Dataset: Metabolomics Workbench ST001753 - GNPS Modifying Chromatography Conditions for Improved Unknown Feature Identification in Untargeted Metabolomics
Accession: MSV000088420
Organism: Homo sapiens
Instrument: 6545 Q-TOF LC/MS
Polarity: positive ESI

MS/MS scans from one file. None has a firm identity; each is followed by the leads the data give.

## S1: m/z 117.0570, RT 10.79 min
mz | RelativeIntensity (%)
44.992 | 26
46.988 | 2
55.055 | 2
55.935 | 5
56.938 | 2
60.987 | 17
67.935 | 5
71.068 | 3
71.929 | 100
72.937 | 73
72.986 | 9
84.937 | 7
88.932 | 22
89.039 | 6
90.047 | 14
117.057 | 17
Mass differences fit HCN to 90.047. Fragments with one fitting formula: 89.039 C7H5+. Formula: undetermined. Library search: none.

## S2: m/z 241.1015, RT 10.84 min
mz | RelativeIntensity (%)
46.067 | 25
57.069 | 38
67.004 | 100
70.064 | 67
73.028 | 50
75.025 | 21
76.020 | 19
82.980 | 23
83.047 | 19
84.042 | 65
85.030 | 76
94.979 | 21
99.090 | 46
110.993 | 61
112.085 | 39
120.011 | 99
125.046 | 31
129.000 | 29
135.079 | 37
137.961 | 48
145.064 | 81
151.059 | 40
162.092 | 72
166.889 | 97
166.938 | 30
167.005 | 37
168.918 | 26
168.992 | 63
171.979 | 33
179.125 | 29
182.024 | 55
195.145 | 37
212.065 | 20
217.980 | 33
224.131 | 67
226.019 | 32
Fragments with one fitting formula: 85.030 C4H5O2+, 73.028 C3H5O2+. Formula: undetermined. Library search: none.

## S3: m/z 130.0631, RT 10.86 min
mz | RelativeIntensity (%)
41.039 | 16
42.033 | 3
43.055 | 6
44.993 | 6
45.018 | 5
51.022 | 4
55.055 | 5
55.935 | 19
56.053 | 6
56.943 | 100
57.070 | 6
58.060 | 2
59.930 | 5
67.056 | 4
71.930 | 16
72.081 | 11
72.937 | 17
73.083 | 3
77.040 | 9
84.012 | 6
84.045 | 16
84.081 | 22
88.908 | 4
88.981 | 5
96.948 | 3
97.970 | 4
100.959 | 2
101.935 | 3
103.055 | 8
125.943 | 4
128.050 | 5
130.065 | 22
Fragments with one fitting formula: 84.045 C4H6NO+, 57.070 C4H9+, 41.039 C3H5+. Commonly read as 84.045 (glutamate or glutamine fragment), though other structures fit. Formula: undetermined. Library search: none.

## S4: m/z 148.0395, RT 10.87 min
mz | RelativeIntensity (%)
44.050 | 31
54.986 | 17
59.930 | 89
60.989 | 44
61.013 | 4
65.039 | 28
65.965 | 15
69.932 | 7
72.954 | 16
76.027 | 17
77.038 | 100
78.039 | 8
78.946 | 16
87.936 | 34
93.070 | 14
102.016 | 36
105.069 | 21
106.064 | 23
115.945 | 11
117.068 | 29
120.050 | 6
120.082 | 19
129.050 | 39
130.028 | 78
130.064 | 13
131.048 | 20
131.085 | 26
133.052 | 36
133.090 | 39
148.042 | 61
Mass differences fit H2O to 130.028. Fragments with one fitting formula: 77.038 C6H5+, 65.039 C5H5+, 44.050 C2H6N+. Formula: undetermined. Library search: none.

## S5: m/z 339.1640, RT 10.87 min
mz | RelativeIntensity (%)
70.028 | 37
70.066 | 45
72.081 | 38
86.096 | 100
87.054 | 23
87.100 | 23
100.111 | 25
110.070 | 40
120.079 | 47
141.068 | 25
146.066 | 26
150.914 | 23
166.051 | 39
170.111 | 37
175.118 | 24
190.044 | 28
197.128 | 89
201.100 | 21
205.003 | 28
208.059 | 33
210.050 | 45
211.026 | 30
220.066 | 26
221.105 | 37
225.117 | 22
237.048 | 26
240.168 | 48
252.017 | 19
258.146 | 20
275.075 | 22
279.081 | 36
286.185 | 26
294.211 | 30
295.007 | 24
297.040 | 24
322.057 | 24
Fragments with one fitting formula: 100.111 C6H14N+, 86.096 C5H12N+, 72.081 C4H10N+, 70.028 C3H4NO+. Commonly read as 86.096 (leucine or isoleucine immonium), though other structures fit. Formula: undetermined. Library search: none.

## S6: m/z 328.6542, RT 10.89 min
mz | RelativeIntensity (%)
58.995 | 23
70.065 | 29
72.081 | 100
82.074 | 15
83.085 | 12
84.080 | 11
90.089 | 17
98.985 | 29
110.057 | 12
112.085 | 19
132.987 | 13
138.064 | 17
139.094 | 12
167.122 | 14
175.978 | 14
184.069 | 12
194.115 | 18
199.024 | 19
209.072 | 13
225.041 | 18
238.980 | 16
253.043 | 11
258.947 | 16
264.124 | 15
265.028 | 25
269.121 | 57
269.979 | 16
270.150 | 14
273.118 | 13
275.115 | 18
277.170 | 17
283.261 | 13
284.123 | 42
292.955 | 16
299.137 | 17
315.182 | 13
Fragments with one fitting formula: 84.080 C5H10N+, 83.085 C6H11+, 72.081 C4H10N+, 70.065 C4H8N+. Commonly read as 70.065 (proline immonium), though other structures fit. Formula: undetermined. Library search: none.

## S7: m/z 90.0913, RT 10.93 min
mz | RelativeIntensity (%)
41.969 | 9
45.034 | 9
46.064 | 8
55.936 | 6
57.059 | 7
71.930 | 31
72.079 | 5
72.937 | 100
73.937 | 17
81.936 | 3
Composition C4H12NO+; not identified further. Much of the strong signal is not assigned to this ion.

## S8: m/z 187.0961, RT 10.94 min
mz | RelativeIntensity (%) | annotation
41.039 | 7 | C3H5+
44.050 | 6 | 
57.071 | 6 | 
58.074 | 7 | 
58.960 | 3 | 
70.957 | 3 | 
72.081 | 9 | 
72.936 | 3 | 
75.099 | 14 | 
81.958 | 3 | 
82.062 | 8 | 
83.051 | 9 | 
83.990 | 5 | 
84.080 | 3 | 
84.943 | 5 | 
85.029 | 100 | C4H5O2+
85.083 | 8 | 
96.972 | 7 | 
97.931 | 4 | 
98.097 | 10 | 
98.975 | 7 | 
112.113 | 7 | 
114.997 | 9 | 
115.053 | 8 | 
118.064 | 11 | 
120.979 | 3 | 
123.080 | 7 | C8H11O+
127.864 | 6 | 
128.895 | 5 | 
129.149 | 6 | 
130.159 | 6 | 
131.081 | 9 | 
145.072 | 6 | 
146.011 | 3 | 
148.035 | 4 | 
172.058 | 7 | 
Ion formula probably C9H15O4+. Confidence 0.57.

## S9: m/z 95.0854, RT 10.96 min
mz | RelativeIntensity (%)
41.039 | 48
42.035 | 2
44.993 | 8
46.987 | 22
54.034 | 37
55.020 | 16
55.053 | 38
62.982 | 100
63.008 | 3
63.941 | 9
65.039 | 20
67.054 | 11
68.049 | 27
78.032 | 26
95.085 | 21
Ion formula probably C7H11+. This spectrum alone may not be enough to confirm it.

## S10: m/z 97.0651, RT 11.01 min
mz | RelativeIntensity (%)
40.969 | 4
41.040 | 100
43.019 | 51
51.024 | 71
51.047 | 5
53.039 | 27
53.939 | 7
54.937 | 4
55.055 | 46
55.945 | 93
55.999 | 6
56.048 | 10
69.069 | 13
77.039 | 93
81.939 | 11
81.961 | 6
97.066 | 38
Ion C6H9O+, likely [M+H]+ of C6H8O; structure open.

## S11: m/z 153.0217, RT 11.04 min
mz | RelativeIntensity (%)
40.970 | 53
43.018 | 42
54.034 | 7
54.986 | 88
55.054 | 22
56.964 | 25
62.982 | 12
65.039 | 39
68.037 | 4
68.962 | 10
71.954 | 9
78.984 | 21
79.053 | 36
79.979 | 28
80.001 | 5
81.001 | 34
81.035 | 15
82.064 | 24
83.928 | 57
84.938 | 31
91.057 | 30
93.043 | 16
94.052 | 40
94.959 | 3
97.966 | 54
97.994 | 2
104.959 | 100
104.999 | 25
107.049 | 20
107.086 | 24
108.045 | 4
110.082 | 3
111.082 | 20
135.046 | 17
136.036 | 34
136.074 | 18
Fragments with one fitting formula: 65.039 C5H5+, 55.054 C4H7+, 43.018 C2H3O+. Formula: undetermined. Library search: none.

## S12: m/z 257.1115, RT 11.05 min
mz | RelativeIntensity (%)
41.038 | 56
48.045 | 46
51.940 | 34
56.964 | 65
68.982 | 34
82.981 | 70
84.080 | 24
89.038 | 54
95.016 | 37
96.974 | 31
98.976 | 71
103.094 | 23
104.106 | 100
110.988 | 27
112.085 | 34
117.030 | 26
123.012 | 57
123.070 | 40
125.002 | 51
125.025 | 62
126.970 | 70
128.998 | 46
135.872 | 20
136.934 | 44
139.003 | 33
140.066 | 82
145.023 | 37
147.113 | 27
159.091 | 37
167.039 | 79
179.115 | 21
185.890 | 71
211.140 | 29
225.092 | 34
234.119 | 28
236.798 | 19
Fragments with one fitting formula: 159.091 C10H11N2+, 104.106 C5H14NO+, 89.038 C7H5+, 84.080 C5H10N+, 41.038 C3H5+. Commonly read as 159.091 (tryptophan immonium), 104.106 (choline), 84.080 (lysine or pipecolate immonium), though other structures fit. Formula: undetermined. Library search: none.

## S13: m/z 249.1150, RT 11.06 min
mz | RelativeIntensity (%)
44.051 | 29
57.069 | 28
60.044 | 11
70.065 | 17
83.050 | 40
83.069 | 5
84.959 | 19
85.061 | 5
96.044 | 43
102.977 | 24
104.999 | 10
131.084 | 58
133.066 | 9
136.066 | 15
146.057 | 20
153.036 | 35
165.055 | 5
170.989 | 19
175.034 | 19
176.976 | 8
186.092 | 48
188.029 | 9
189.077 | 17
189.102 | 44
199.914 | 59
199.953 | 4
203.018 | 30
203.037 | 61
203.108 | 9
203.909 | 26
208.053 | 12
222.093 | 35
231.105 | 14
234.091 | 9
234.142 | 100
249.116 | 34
Mass differences fit H2O to 231.105. Fragments with one fitting formula: 70.065 C4H8N+, 60.044 C2H6NO+, 57.069 C4H9+, 44.051 C2H6N+. Commonly read as 70.065 (proline immonium), though other structures fit. Formula: undetermined. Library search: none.

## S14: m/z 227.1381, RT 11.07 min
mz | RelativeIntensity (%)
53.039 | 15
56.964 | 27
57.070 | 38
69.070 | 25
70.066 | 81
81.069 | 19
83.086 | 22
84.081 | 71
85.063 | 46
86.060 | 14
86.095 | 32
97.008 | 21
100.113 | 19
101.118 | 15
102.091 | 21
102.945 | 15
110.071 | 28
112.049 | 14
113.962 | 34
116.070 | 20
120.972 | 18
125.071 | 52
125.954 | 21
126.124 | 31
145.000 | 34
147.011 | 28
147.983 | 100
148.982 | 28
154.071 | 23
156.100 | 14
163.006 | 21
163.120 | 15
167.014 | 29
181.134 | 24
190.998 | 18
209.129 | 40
Ion formula probably C11H19N2O3+. This spectrum alone may not be enough to confirm it.

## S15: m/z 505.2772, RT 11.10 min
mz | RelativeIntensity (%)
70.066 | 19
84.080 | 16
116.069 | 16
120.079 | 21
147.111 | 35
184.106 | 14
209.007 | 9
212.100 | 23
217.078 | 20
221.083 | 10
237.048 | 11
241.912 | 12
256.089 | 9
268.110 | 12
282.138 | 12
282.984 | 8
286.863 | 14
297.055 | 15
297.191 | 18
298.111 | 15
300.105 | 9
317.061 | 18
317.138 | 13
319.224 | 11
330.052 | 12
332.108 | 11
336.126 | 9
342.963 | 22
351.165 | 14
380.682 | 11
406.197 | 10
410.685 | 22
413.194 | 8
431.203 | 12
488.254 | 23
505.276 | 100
Fragments with one fitting formula: 116.069 C5H10NO2+, 84.080 C5H10N+. Commonly read as 84.080 (lysine or pipecolate immonium), though other structures fit. Formula: undetermined. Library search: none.

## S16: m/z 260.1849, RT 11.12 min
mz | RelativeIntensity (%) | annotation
55.053 | 10 | C4H7+
58.995 | 17 | 
70.065 | 5 | C4H8N+
84.042 | 5 | 
86.098 | 9 | 
86.991 | 7 | 
88.041 | 4 | 
98.097 | 100 | C6H12N+
115.008 | 11 | 
116.107 | 9 | C6H14NO+
121.101 | 19 | C9H13+
125.059 | 5 | C7H9O2+
126.098 | 10 | 
130.982 | 16 | 
132.011 | 4 | 
144.101 | 73 | C7H14NO2+
145.103 | 11 | 
146.985 | 8 | 
156.112 | 11 | 
158.880 | 5 | 
158.957 | 4 | 
168.988 | 17 | 
169.997 | 9 | 
173.103 | 6 | 
182.063 | 13 | 
200.834 | 11 | 
209.134 | 10 | 
214.096 | 7 | 
215.047 | 6 | 
215.111 | 5 | 
215.989 | 7 | 
217.010 | 6 | 
217.156 | 7 | 
217.843 | 11 | 
252.101 | 12 | 
255.123 | 4 | 
Ion formula probably C13H26NO4+. Likely class: Carboxylic acids and derivatives. Confidence 0.83.
